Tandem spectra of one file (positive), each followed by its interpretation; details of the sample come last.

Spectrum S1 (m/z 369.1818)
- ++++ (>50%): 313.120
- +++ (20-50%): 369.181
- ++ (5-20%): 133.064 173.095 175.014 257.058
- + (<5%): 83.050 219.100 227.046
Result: Ion formula probably C21H25N2O4+. Estimated probability 0.73. Observed at 0.9 min.
Peaks: 83.050 = C5H7O+; 133.064 = C9H9O+; 173.095 = C12H13O+ loss of C9H12N2O3; 219.100 = C13H15O3+ loss of C8H10N2O; 227.046 = C12H7N2O3+ loss of C9H18O; 313.120 = C17H17N2O4+ loss of C4H8; 369.181 = C21H25N2O4+ precursor

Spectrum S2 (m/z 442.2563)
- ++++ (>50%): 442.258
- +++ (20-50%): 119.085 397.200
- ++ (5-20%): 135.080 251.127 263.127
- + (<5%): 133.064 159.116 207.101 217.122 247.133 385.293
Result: Ion formula probably C26H36NO5+. Estimated probability 0.56. Observed at 0.9 min.
Peaks: 119.085 = C9H11+; 133.064 = C9H9O+; 135.080 = C9H11O+; 159.116 = C12H15+; 207.101 = C12H15O3+; 217.122 = C14H17O2+; 247.133 = C15H19O3+ loss of C11H17NO2; 251.127 = C14H19O4+ loss of C12H17NO; 263.127 = C15H19O4+ loss of C11H17NO; 397.200 = C24H29O5+ loss of C2H7N; 442.258 = C26H36NO5+ precursor

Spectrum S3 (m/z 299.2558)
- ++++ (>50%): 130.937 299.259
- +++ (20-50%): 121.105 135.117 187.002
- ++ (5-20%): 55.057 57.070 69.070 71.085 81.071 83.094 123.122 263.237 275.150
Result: Composition C18H35O3+; not identified further. This scan alone may not settle the call. Observed at 1.0 min.

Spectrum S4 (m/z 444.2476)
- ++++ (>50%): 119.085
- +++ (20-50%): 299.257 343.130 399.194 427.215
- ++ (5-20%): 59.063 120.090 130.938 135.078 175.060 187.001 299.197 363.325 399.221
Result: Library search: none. Formula: undetermined. Small ions: 119.085 C9H11+. Observed at 1.0 min.

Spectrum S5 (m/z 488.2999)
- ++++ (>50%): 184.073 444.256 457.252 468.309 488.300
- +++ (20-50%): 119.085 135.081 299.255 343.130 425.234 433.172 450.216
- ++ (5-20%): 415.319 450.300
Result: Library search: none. Formula: undetermined. Small ions: 135.081 C9H11O+, 119.085 C9H11+. Observed at 1.0 min.

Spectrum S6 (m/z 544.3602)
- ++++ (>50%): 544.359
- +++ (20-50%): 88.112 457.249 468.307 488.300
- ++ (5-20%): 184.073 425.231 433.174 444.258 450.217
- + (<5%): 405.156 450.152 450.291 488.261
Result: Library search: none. Formula: undetermined. Mass differences fit C4H8 to 488.300. Small ions: 88.112 C5H14N+. Observed at 1.0 min.

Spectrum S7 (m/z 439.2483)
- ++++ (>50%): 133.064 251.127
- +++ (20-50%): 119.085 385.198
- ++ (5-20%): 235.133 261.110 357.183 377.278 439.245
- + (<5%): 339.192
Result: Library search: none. Formula candidates: C27H35O5+ (69% of fragment height). Small ions: 119.085 C9H11+. Observed at 1.0 min.

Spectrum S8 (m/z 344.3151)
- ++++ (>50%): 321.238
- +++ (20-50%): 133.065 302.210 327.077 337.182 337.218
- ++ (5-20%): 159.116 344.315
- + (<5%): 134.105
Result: Ion formula probably C20H42NO3+. This scan alone may not settle the call. Some main peaks are unassigned, so the spectrum may be mixed. Observed at 1.0 min.

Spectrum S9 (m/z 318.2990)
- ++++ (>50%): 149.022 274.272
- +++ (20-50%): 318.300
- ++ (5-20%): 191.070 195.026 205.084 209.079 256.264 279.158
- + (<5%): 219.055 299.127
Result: Ion C18H40NO3+, likely [M]+ of C18H40NO3; structure open. Observed at 1.1 min.

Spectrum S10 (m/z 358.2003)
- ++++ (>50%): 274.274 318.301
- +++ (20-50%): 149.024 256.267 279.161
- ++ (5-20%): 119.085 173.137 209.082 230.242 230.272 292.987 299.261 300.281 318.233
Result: Ion formula probably C21H28NO4+. This scan alone may not settle the call. Some main peaks are unassigned, so the spectrum may be mixed. Observed at 1.1 min.

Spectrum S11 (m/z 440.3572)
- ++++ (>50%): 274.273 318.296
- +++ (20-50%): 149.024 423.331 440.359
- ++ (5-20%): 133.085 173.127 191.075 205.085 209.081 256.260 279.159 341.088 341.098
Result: Ion formula probably C22H50NO7+. This scan alone may not settle the call. Observed at 1.1 min.

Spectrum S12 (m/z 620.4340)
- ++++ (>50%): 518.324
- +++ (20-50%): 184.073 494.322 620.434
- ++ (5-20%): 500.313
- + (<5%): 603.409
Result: Ion formula probably C32H62NO10+. This scan alone may not settle the call. Some main peaks are unassigned, so the spectrum may be mixed. Observed at 1.2 min.

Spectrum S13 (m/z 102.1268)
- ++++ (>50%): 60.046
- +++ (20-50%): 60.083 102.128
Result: Ion formula probably C6H16N+. Some main peaks are unassigned, so the spectrum may be mixed. Observed at 1.2 min.

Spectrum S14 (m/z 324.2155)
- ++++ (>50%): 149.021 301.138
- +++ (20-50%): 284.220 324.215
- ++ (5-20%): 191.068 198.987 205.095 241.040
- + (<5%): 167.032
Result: Ion formula probably C18H30NO4+. Some main peaks are unassigned, so the spectrum may be mixed. Observed at 1.2 min.

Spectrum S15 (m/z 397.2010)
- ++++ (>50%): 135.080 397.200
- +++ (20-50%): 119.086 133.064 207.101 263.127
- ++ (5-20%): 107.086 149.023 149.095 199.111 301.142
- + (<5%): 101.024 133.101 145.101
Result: Ion formula probably C24H29O5+. Estimated probability 0.58. Observed at 1.2 min.
Structure candidates for C24H30O6 [M+H-H2O]+, most likely first: Dimethyldibenzylidene sorbitol, Cc1ccc(C2OC3COC(c4ccc(C)c(C)c4)OC3C(C(O)CO)O2)cc1C, p=10%; Cc1cc(C)cc(C2OC3COC(c4cc(C)cc(C)c4)OC3C(C(O)CO)O2)c1, p=3%; something else, p=87%
Peaks: 101.024 = C4H5O3+; 107.086 = C8H11+; 119.086 = C9H11+; 133.064 = C9H9O+; 133.101 = C10H13+; 135.080 = C9H11O+; 145.101 = C11H13+; 149.023 = C8H5O3+; 149.095 = C10H13O+; 199.111 = C14H15O+ loss of C10H14O4; 207.101 = C12H15O3+ loss of C12H14O2; 263.127 = C15H19O4+ loss of C9H10O; 301.142 = C18H21O4+ loss of C6H8O; 397.200 = C24H29O5+ precursor

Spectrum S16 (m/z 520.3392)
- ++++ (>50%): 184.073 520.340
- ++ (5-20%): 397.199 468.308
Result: A weak lead: LPC 18:2, C26H50NO7P, [M+H]+. Estimated probability 0.52. Observed at 1.2 min.
Peaks: 184.073 = C5H15NO4P+; 468.308 = C22H47NO7P+ loss of C4H4; 520.340 = C26H51NO7P+ precursor

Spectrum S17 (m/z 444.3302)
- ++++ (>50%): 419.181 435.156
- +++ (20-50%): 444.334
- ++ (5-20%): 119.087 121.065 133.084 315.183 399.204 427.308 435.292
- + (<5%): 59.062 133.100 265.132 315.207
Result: Ion formula probably C24H46NO6+. This scan alone may not settle the call. Some main peaks are unassigned, so the spectrum may be mixed. Observed at 1.2 min.

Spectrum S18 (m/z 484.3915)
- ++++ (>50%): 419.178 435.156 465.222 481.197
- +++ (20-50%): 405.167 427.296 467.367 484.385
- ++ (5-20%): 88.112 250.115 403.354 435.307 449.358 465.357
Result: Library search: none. Formula: undetermined. Mass differences fit NH3 to 467.367. Small ions: 88.112 C5H14N+. Observed at 1.2 min.

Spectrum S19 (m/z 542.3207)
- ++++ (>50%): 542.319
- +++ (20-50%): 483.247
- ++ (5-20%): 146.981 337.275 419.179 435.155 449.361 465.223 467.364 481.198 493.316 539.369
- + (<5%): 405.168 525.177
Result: Composition C26H50NNaO7P+; not identified further. This scan alone may not settle the call. Observed at 1.2 min.

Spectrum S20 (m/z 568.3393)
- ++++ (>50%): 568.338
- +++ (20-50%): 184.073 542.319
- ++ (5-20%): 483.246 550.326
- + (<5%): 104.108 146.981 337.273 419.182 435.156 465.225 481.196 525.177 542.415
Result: Ion formula probably C30H51NO7P+. This scan alone may not settle the call. Observed at 1.2 min.

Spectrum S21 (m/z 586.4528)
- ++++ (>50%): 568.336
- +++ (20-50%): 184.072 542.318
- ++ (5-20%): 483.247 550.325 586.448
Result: Ion C29H64NO10+, likely [M+NH4]+ of C29H60O10; structure open. Some main peaks are unassigned, so the spectrum may be mixed. Observed at 1.2 min.

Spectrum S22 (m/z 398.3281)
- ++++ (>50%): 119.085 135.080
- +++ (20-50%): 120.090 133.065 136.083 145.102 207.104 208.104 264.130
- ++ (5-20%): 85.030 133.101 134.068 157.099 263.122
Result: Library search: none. Formula: undetermined. Small ions: 145.102 C11H13+, 133.101 C10H13+, 119.085 C9H11+. Observed at 1.2 min.

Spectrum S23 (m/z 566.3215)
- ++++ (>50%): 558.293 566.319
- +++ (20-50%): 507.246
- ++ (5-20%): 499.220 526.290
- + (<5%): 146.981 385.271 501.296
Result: Composition C28H50NNaO7P+; not identified further. Observed at 1.3 min.

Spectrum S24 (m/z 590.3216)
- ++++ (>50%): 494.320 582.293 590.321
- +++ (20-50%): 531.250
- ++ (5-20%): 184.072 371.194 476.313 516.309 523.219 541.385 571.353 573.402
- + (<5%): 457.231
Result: Ion formula probably C30H50NNaO7P+. This scan alone may not settle the call. Observed at 1.3 min.

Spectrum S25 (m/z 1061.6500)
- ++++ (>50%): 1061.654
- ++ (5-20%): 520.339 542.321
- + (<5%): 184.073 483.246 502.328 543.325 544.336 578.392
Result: Ion formula probably C52H100N2NaO14P2+. This scan alone may not settle the call. Observed at 1.4 min.

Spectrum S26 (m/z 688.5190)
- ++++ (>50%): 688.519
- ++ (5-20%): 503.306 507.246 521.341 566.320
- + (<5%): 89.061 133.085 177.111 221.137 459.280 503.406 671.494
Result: Ion C34H74NO12+, likely [M+NH4]+ of C34H70O12; structure open. Observed at 1.5 min.

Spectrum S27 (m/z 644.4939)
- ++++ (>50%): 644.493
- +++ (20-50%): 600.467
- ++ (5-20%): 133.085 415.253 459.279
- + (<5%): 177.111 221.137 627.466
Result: Ion C32H70NO11+, likely [M+NH4]+ of C32H66O11; structure open. Estimated probability 0.80. Observed at 1.6 min.
Structure candidates for C32H66O11 [M+NH4]+, most likely first: CCCCCCCCCCCCOCCOCCOCCOCCOCCOCCOCCOCCOCCOCCO, p=49%; something else, p=51%
Peaks: 133.085 = C6H13O3+; 177.111 = C8H17O4+; 221.137 = C10H21O5+; 415.253 = C18H39O10+; 459.279 = C20H43O11+ loss of C12H27N; 627.466 = C32H67O11+ loss of NH3; 644.493 = C32H70NO11+ precursor

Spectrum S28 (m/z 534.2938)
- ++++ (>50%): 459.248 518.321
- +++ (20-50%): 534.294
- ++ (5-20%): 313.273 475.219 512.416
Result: Ion formula probably C24H50KNO7P+. Observed at 1.6 min.

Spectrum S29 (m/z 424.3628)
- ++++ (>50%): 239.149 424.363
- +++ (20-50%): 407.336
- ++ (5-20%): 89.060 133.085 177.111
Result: Likely Laureth-5, CCCCCCCCCCCCOCCOCCOCCOCCOCCO or a close isomer (C22H46O6, [M+NH4]+). Likely class: Organooxygen compounds. Estimated probability 0.78. Observed at 1.7 min.
Structure candidates for C22H46O6 [M+NH4]+, most likely first: Laureth-5, CCCCCCCCCCCCOCCOCCOCCOCCOCCO, p=78%; CCCCCCCCCCC(C)OCCOCCOCCOCCOCCO, p=4%; something else, p=18%
Peaks: 239.149 = C10H23O6+ loss of C12H27N; 407.336 = C22H47O6+ loss of NH3; 424.363 = C22H50NO6+ precursor

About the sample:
Source: Homo sapiens
Material: plasma
Data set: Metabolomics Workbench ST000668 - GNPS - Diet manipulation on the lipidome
